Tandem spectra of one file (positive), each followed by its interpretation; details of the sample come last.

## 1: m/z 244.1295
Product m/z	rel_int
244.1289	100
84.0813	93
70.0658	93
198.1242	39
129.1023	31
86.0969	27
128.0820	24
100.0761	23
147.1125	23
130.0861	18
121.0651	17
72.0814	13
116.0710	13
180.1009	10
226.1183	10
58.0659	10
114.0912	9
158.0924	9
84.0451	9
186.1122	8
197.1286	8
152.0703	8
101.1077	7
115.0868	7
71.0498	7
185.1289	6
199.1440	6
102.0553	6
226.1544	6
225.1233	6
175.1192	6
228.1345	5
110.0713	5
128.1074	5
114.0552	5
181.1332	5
Mass differences fit CH2O2 to 198.1242. Likely formula C10H17N3O4 ([M+H]+, ion C10H18N3O4+). Likely class: Carboxylic acids and derivatives. Estimated probability 0.79. tR 0.5 min.
Candidates for C10H17N3O4 [M+H]+, with the chance of each: NCCCC(NC(=O)C1CCC(=O)N1)C(=O)O (in silico): 0.05; Prolyl-Gamma-glutamate, NC(CCC(=O)NC(=O)C1CCCN1)C(=O)O: 0.04; Pro-Gln, NC(=O)CCC(NC(=O)C1CCCN1)C(=O)O: 0.04; not listed: 0.87

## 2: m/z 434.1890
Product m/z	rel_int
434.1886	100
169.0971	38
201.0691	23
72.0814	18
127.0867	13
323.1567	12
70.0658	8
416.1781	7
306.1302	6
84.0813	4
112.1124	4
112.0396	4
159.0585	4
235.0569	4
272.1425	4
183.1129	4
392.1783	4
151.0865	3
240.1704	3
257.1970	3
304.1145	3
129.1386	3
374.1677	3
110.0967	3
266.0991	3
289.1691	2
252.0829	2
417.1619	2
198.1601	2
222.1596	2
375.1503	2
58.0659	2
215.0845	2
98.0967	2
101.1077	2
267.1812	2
Likely formula C17H31N5O4S2 ([M+H]+, ion C17H32N5O4S2+). Likely class: Carboxylic acids and derivatives. Estimated probability 0.87. tR 0.4 min.

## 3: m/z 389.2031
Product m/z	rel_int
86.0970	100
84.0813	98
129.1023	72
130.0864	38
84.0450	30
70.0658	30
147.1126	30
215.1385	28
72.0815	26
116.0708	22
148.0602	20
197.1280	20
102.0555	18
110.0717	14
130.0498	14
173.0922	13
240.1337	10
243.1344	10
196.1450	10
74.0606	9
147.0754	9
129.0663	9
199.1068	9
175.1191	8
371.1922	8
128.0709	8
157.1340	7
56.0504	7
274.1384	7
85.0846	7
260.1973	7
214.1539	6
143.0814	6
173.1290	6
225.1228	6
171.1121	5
[M+H]+ of C16H28N4O7; a weak lead is Gln-Leu-Glu, CC(C)CC(NC(=O)C(N)CCC(N)=O)C(=O)NC(CCC(=O)O)C(=O)O or something close to it. Likely class: Polypeptides. Estimated probability 0.52. tR 0.5 min.

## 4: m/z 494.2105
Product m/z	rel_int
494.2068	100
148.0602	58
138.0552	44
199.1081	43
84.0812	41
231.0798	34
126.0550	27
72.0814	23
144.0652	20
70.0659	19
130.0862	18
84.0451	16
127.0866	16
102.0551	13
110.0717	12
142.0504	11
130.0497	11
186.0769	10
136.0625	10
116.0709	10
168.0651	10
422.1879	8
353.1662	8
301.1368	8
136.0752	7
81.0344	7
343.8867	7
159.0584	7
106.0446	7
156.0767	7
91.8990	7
Small ions: 144.0652 C6H10NO3+, 138.0552 C7H8NO2+, 126.0550 C6H8NO2+, 84.0812 C5H10N+, 72.0814 C4H10N+. Commonly read as 84.0812 (lysine or pipecolate immonium), though other structures fit. Candidate ion formulas, none certain: C27H32N3O4S+, score 0.24. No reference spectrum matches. tR 0.4 min.

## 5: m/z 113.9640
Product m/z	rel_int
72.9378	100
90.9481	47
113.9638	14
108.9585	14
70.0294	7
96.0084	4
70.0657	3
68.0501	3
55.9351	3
Likely iron adduct ion: FeC2H4NO+. Estimated probability 0.97. tR 0.5 min.

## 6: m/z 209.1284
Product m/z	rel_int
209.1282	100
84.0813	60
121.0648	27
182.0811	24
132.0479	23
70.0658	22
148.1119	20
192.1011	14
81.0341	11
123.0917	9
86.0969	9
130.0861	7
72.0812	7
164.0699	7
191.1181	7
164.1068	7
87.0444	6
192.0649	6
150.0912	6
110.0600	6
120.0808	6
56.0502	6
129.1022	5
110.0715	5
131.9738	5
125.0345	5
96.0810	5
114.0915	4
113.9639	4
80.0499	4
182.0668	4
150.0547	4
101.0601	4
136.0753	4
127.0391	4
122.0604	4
Mass differences fit H2O to 191.1181, CH3NO to 164.1068. Ion formula C11H17N2O2+; adduct and structure open. This scan alone may not settle the call. Estimated probability 0.96. tR 0.4 min.

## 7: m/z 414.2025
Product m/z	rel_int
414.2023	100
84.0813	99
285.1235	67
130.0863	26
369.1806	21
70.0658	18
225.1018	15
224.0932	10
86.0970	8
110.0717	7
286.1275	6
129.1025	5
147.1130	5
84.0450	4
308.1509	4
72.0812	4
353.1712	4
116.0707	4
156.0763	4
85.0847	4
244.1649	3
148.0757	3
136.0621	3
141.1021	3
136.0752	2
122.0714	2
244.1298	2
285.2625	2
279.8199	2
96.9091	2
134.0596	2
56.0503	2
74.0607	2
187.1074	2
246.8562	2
Small ions: 130.0863 C6H12NO2+, 110.0717 C5H8N3+, 86.0970 C5H12N+, 84.0813 C5H10N+, 70.0658 C4H8N+. Commonly read as 84.0813 (lysine or pipecolate immonium), 70.0658 (proline immonium), though other structures fit. No confident formula. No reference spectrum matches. tR 0.4 min.

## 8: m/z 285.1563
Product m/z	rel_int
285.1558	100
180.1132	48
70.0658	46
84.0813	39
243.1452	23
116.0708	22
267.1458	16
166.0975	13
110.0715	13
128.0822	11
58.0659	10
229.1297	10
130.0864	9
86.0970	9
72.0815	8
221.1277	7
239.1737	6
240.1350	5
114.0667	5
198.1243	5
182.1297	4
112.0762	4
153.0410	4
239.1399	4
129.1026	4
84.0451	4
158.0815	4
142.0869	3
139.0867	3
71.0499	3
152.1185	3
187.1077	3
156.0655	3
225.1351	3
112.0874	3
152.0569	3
Mass differences fit H2O to 267.1458. Likely formula C12H20N4O4 ([M+H]+, ion C12H21N4O4+). Likely class: Carboxylic acids and derivatives. Estimated probability 0.77. tR 0.4 min.
Candidates for C12H20N4O4 [M+H]+, with the chance of each: CC(=O)NC(CCCN=C1NC(=O)C(C)N1C)C(=O)O (in silico): 0.13; not listed: 0.87

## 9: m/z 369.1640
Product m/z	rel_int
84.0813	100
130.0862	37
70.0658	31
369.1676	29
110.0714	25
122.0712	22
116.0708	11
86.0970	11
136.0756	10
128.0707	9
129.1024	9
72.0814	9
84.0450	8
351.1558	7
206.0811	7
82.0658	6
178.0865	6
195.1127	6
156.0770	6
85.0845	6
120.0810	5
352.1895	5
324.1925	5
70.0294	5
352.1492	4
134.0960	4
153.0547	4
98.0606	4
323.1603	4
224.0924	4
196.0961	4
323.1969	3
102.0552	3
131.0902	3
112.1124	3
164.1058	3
Small ions: 130.0862 C6H12NO2+, 122.0712 C6H8N3+, 110.0714 C5H8N3+, 84.0813 C5H10N+, 70.0658 C4H8N+. Commonly read as 110.0714 (histidine immonium), 84.0813 (lysine or pipecolate immonium), 70.0658 (proline immonium), though other structures fit. Candidate ion formulas, none certain: C17H25N2O7+, score 0.41. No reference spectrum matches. tR 0.5 min.

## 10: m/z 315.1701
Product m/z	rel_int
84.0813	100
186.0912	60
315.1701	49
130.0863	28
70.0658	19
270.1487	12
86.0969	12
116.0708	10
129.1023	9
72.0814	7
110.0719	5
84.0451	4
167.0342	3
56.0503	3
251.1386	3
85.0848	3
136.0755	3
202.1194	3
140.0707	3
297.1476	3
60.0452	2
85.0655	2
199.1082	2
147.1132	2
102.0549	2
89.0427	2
Mass differences fit CH3NO to 270.1487. Ion formula probably C18H23N2O3+. This spectrum alone may not be enough to confirm it. Estimated probability 0.66. tR 0.5 min.

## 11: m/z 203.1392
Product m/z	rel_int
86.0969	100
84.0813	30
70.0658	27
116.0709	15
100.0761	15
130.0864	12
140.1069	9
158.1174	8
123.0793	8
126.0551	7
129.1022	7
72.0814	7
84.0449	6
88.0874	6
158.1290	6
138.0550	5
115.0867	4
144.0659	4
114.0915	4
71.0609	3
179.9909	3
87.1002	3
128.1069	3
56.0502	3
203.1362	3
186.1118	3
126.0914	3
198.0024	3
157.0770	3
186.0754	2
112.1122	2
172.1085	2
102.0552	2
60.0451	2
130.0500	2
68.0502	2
Likely formula C9H18N2O3 ([M+H]+, ion C9H19N2O3+). Likely class: Carboxylic acids and derivatives. Estimated probability 0.73. tR 0.4 min.
Candidates for C9H18N2O3 [M+H]+, with the chance of each: H-ile-ala-oh, CCC(C)C(N)C(=O)NC(C)C(=O)O: 0.05; Leu-ala, CC(C)CC(N)C(=O)NC(C)C(=O)O: 0.04; Ala-Leu, CC(C)CC(NC(=O)C(C)N)C(=O)O: 0.04; not listed: 0.87

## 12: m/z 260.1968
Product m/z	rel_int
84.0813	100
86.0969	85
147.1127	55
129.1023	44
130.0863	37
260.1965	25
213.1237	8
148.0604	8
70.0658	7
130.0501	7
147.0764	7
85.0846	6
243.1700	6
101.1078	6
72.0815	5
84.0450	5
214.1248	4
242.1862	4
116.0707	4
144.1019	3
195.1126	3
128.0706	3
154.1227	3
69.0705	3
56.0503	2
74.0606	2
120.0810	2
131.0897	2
Likely formula C12H25N3O3 ([M+H]+, ion C12H26N3O3+). Likely class: Carboxylic acids and derivatives. Estimated probability 0.97. tR 0.4 min.
Candidates for C12H25N3O3 [M+H]+, with the chance of each: isoleucyl-lysine, CCC(C)C(N)C(=O)NC(CCCCN)C(=O)O: 0.20; leucyllysine, CC(C)CC(N)C(=O)NC(CCCCN)C(=O)O: 0.12; not listed: 0.68

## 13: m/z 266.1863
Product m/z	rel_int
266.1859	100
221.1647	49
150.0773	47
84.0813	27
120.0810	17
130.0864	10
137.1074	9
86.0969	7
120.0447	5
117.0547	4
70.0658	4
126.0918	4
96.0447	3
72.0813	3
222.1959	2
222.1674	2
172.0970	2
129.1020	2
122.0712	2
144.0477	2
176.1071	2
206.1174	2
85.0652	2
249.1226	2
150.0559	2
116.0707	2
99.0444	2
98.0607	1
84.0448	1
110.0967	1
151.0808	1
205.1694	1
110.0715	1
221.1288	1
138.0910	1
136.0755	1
Mass differences fit CH3NO to 221.1647. Small ions: 137.1074 C8H13N2+, 130.0864 C6H12NO2+, 120.0810 C8H10N+, 86.0969 C5H12N+, 84.0813 C5H10N+. Commonly read as 120.0810 (phenylalanine immonium), 84.0813 (lysine or pipecolate immonium), though other structures fit. No confident formula. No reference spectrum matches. tR 0.5 min.

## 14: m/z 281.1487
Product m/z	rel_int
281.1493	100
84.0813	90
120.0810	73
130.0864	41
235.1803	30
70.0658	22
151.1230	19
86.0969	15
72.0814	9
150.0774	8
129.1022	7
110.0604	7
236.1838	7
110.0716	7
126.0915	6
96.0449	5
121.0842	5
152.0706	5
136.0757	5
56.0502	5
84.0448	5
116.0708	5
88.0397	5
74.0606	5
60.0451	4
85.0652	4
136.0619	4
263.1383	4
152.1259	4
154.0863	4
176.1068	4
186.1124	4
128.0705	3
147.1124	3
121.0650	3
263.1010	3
Ion formula C14H21N2O4+; adduct and structure open. This scan alone may not settle the call. Estimated probability 0.90. tR 0.4 min.
Candidates, with the chance of each: C[N+](C)(C)CC(=O)NC(Cc1ccc(O)cc1)C(=O)O as [M]+: 0.30; Val-Tyr, CC(C)C(N)C(=O)NC(Cc1ccc(O)cc1)C(=O)O as [M+H]+: 0.08; not listed: 0.62

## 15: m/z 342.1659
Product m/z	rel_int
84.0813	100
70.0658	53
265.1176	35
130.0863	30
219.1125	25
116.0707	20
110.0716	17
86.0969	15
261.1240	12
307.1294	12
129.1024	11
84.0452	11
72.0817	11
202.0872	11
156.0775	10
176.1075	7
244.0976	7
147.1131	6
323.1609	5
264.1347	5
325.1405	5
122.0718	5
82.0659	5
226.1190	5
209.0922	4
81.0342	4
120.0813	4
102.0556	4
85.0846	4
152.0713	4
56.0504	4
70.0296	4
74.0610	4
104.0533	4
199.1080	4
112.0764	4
Mass differences fit H2O + NH3 to 307.1294. Ion formula probably C15H24N3O6+. Another ion of the same compound would help confirm this. Estimated probability 0.59. tR 0.4 min.

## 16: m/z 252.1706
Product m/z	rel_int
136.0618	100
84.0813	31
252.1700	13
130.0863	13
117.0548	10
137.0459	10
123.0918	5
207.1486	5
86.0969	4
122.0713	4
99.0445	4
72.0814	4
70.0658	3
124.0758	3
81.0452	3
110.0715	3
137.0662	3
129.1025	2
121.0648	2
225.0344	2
Small ions: 130.0863 C6H12NO2+, 123.0918 C7H11N2+, 84.0813 C5H10N+. Commonly read as 84.0813 (lysine or pipecolate immonium), though other structures fit. No confident formula. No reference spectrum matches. tR 0.4 min.

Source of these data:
Organism: Rattus norvegicus
Mass spectrometer: Q Exactive
Study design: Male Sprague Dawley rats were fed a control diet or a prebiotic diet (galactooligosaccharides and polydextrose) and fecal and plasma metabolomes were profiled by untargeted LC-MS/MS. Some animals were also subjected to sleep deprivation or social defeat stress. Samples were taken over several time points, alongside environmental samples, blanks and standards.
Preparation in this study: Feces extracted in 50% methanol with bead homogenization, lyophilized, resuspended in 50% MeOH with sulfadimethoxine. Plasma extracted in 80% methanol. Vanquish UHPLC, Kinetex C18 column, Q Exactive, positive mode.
Extract: methanol-water methanol-water (1:1)
Time: time point 1
Method: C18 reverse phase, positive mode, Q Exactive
Treatment: control diet
Latitude and longitude as deposited: 42.06 N, 87.67 W
Strain: Sprague Dawley
Material: feces
Project: ONR Primary - Stool and Plasma
MassIVE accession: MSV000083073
